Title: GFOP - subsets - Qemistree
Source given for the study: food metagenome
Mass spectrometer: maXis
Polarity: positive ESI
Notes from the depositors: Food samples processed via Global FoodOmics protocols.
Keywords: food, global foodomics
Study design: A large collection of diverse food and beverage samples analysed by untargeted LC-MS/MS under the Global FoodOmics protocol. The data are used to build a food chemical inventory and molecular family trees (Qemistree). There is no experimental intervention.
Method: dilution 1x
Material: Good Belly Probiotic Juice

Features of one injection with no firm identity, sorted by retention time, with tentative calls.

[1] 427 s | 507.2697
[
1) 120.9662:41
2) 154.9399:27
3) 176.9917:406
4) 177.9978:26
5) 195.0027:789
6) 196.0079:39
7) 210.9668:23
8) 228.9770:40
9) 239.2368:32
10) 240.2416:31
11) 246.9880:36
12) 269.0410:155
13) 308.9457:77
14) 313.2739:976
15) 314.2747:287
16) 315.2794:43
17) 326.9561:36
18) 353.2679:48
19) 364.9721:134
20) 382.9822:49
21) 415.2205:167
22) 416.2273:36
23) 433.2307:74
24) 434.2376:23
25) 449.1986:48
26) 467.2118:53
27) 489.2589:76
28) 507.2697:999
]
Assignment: Likely the lipid LPG 16:0 (C22H45O9P, [M+Na]+).
Fragment ions: 176.9917 C3H7NaO5P+; 195.0027 C3H9NaO6P+; 313.2739 C19H37O3+; 353.2679 C21H37O4+; 415.2205 C19H37NaO6P+ (loss of C3H8O3); 433.2307 C19H39NaO7P+ (loss of C3H6O2); 489.2589 C22H43NaO8P+ (loss of H2O); 507.2697 C22H45NaO9P+ (precursor)

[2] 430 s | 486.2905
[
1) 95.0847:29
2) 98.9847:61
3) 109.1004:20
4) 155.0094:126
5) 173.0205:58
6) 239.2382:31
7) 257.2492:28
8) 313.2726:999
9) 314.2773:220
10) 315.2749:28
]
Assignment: Likely the lipid LPG 16:0 (C22H45O9P, [M+H]+). The selected precursor is its M+1 isotope peak.

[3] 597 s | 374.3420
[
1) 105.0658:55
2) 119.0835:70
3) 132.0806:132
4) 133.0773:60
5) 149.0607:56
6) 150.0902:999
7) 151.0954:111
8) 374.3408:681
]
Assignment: Tentative composition C25H44NO+.
Fragment ions: 132.0806 C9H10N+; 150.0902 C9H12NO+; 374.3408 C25H44NO+ (precursor)

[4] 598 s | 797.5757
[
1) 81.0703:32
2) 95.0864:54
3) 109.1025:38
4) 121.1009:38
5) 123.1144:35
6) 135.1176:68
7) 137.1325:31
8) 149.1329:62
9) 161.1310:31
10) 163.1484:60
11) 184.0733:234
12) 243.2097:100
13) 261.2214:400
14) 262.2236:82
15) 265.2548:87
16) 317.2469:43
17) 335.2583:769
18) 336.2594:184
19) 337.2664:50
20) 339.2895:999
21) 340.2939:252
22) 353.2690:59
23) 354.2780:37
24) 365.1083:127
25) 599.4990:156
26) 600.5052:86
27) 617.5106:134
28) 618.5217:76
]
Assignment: Mass differences fit C6H12O6 to 617.5106. Low-mass fragments fit 163.1484 C12H19+, 149.1329 C11H17+.

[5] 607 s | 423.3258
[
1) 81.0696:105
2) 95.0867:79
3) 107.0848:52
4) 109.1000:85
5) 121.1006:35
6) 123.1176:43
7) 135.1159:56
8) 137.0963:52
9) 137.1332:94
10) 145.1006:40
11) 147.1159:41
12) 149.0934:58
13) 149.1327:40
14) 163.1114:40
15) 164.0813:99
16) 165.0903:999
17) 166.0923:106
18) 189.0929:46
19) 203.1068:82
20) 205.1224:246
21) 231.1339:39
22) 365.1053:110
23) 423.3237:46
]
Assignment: Tentative composition C29H43O2+.
Structure candidates, most likely first: 0.07 Vatiquinone, CC(C)=CCCC(C)=CCCC(C)=CCCC(C)(O)CCC1=C(C)C(=O)C(C)=C(C)C1=O as [M+H-H2O]+; 0.06 CC(C=CC1C(C)CCCC1(C)C)=CC=CC1(C)CCc2c(C)c(O)c(C)c(C)c2O1 as [M+H]+; 0.04 CC(C)=CCCC(C)=CCCC(C)=CC=CC1(C)CCc2c(C)c(O)c(C)c(C)c2O1 as [M+H]+ (in silico); 0.83 not listed
Fragment ions: 81.0696 C6H9+; 107.0848 C8H11+; 109.1000 C8H13+; 135.1159 C10H15+; 137.0963 C9H13O+; 147.1159 C11H15+; 163.1114 C11H15O+; 165.0903 C10H13O2+; 203.1068 C13H15O2+; 205.1224 C13H17O2+; 423.3237 C29H43O2+ (precursor)

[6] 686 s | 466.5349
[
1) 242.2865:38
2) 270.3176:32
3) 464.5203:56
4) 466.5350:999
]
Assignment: Ion formula C32H68N+; adduct and structure open.

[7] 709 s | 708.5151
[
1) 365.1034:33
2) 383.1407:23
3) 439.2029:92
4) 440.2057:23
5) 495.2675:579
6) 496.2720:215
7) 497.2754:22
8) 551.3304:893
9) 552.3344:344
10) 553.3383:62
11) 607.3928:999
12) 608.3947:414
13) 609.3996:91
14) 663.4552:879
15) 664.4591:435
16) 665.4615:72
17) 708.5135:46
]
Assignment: Mass differences fit C2H7N to 663.4552. Ranked ion formulas (unconfirmed): C51H66NO+ 0.16.

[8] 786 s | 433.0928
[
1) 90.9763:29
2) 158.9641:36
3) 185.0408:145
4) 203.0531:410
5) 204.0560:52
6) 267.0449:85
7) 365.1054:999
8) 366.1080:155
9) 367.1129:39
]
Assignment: Ranked ion formulas (unconfirmed): C19H22NaO8S+ 0.33.
